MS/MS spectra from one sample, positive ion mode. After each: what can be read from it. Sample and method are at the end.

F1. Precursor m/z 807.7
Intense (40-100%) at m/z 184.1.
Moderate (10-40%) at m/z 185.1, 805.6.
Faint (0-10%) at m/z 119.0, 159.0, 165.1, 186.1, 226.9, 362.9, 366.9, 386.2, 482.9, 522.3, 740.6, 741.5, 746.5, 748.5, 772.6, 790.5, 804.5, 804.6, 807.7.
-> Ion C44H92N2O8P+, likely [M+NH4]+ of C44H88NO8P; structure open. (p = 0.90). RT = 577 s

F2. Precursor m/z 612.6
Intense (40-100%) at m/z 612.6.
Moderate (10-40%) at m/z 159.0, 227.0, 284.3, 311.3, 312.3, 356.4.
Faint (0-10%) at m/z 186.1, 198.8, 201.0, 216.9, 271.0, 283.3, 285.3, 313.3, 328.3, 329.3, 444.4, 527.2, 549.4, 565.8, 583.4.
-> Ion formula probably C38H78NO4+. RT = 618 s

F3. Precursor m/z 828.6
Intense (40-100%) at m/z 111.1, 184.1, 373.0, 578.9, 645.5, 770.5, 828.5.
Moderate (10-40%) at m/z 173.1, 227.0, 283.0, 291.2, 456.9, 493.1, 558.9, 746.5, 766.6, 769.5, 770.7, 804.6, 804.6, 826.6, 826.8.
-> Ion formula probably C46H80NNaO8P+. Another ion of the same compound would help confirm this. RT = 592 s

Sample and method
Organism listed for the study: Bryozoan and Tunicates
Instrument: maXis
Preparation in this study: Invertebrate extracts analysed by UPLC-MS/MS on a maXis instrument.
Study design: Extracts of bryozoan and tunicate invertebrates from a reef were profiled by UPLC-MS/MS for molecular networking.
Method: UPLC-MS/MS, maXis
Material: invertebrate extract (bryozoan or tunicate)
Data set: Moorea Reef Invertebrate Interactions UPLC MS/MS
